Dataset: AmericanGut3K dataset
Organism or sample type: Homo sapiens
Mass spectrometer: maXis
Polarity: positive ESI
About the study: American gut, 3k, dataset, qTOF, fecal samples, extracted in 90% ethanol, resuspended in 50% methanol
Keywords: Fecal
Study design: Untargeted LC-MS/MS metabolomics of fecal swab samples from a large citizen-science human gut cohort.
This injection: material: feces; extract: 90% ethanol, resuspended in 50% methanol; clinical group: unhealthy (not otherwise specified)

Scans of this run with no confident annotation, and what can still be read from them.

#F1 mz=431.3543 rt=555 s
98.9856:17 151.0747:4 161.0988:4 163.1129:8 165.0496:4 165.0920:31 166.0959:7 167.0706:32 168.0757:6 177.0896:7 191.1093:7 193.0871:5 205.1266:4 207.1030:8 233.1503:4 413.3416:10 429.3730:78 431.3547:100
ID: The ion is C28H47O3+. This scan alone may not settle the call.

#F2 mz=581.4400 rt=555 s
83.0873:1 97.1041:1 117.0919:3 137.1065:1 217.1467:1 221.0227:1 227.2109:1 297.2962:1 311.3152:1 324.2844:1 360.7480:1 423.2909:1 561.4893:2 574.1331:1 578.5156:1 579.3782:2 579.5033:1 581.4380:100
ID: Tentative composition C32H62NaO7+. This scan alone may not settle the call.

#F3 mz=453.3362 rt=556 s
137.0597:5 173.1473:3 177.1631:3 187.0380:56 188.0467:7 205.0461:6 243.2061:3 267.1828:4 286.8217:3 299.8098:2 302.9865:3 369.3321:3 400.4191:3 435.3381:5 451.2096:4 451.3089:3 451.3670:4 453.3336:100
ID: Formula candidates: C23H50O6P+, score 0.12.

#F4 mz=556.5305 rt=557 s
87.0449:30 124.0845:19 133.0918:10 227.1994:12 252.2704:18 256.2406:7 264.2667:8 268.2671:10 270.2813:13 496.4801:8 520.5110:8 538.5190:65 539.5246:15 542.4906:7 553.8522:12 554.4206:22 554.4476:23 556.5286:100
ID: Neutral losses: 2 H2O to 520.5110. By mass alone: 87.0449 C4H7O2+.

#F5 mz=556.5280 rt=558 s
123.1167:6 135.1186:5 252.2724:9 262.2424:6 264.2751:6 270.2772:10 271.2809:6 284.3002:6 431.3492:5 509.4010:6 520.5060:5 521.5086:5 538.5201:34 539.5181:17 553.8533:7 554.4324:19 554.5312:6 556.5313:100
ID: The ion is C34H70NO4+. This scan alone may not settle the call.

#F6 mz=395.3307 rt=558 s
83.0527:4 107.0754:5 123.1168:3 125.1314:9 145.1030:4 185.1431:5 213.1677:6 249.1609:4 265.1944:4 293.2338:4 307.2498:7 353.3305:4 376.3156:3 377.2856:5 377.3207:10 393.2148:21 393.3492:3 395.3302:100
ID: Neutral losses: H2O to 377.3207. By mass alone: 145.1030 C11H13+, 123.1168 C9H15+.

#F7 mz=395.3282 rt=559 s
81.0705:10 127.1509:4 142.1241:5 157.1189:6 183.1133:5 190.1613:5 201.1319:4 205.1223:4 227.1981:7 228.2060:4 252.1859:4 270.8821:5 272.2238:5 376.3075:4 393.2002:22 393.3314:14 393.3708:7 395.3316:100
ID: By mass alone: 142.1241 C8H16NO+, 81.0705 C6H9+.

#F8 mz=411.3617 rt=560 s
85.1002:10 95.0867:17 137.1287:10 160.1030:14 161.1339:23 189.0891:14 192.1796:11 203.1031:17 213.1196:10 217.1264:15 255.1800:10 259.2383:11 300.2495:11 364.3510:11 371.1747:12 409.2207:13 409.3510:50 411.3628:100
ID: Tentative composition C29H47O+. This scan alone may not settle the call. Some main peaks are unassigned, so the spectrum may be mixed.

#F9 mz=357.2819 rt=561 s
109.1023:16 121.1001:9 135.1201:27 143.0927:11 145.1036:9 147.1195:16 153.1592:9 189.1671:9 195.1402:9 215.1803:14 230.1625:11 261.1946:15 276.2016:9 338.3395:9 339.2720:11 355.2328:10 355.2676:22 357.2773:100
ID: Neutral losses: H2O to 339.2720. By mass alone: 143.0927 C5H11N4O+, 109.1023 C8H13+.

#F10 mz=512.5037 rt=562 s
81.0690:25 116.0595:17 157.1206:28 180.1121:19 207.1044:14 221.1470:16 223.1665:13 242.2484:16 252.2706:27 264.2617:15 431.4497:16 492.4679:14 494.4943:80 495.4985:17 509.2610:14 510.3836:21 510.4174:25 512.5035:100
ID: A weak lead: Cer 32:0;O2, C32H65NO3, [M+H]+.

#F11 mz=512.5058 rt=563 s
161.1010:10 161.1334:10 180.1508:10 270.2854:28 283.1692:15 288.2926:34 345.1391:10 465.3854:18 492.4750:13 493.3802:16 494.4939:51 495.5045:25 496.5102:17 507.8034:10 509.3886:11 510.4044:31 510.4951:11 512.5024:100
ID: By mass alone: 161.1334 C12H17+.

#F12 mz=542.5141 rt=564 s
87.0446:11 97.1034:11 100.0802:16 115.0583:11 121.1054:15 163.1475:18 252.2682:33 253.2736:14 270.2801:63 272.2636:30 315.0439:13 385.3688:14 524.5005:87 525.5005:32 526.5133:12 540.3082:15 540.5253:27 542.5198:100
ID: The ion is C33H68NO4+.

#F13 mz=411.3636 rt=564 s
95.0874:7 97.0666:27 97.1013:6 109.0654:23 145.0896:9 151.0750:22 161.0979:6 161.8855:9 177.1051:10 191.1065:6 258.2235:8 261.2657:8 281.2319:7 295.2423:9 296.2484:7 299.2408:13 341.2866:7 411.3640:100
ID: The ion is C29H47O+. This scan alone may not settle the call.

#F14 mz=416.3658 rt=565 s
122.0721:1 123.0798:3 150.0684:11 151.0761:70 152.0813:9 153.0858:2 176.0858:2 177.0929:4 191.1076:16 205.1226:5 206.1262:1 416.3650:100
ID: Formula candidates: C24H51NO2P+, score 0.08.

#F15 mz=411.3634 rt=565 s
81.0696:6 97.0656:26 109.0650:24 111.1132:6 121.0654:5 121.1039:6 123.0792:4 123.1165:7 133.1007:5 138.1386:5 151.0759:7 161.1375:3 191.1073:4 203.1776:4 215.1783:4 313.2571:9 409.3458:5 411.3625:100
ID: Tentative composition C29H47O+. This scan alone may not settle the call.

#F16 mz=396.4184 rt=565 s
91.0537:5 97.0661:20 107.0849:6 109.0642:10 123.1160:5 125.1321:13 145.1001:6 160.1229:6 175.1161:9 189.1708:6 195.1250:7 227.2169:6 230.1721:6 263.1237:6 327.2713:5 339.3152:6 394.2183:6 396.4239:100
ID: Tentative composition C26H54NO+. This scan alone may not settle the call.

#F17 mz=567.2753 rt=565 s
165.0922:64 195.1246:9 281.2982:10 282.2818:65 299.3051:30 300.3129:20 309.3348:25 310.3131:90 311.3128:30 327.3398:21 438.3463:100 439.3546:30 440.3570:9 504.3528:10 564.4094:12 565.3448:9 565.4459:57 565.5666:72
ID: Tentative composition C23H40N6NaO9+. The call may need more than this one scan. Some main peaks are unassigned, so the spectrum may be mixed.

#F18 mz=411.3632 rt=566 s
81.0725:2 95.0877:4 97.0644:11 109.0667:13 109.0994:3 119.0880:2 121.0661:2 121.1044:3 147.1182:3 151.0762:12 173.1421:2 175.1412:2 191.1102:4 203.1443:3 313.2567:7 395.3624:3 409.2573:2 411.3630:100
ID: The ion is C29H47O+. This scan alone may not settle the call.

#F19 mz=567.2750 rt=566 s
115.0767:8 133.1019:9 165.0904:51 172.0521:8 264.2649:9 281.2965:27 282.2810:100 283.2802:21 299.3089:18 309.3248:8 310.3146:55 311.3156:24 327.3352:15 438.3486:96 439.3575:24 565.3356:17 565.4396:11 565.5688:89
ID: By mass alone: 133.1019 C10H13+, 115.0767 C6H11O2+.

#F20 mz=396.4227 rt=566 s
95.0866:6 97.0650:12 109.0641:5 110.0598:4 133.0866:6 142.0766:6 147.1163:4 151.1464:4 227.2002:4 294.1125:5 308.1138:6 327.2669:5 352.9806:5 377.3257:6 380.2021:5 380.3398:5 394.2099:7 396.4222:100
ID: Tentative composition C26H54NO+. This scan alone may not settle the call.

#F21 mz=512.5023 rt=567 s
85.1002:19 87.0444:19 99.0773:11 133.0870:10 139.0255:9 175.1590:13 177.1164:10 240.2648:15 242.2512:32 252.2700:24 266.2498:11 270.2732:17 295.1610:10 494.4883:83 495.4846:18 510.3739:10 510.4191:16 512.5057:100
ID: Tentative composition C32H66NO3+.

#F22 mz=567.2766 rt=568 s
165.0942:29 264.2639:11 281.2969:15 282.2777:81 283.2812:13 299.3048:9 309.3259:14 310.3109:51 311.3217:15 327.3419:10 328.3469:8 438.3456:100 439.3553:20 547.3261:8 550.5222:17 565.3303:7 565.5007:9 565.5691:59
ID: Tentative composition C23H40N6NaO9+. The call may need more than this one scan. Some main peaks are unassigned, so the spectrum may be mixed.

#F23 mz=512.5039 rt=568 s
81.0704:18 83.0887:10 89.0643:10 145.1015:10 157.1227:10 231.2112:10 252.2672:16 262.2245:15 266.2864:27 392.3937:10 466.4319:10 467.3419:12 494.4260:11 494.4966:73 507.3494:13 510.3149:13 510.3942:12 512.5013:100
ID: Formula candidates: C32H66NO3+, score 0.86. Top candidate: [M+H]+ of C32H65NO3. Under C32H66NO3+: peaks explained: 494.4966 C32H64NO2+, 266.2864 C18H36N+, 231.2112 C17H27+, 157.1227 C9H17O2+, 145.1015 C11H13+, 81.0704 C6H9+. Neutral losses: H2O to 494.4966.

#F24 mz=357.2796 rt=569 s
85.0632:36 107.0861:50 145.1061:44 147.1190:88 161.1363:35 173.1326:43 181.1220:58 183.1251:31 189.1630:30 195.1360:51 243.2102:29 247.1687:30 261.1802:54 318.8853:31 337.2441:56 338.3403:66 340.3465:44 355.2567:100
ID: By mass alone: 107.0861 C8H11+.

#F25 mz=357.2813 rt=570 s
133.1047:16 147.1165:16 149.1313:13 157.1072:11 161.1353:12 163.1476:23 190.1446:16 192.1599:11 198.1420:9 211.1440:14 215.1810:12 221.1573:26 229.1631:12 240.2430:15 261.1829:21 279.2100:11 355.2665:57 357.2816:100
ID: The ion is C24H37O2+. This scan alone may not settle the call.
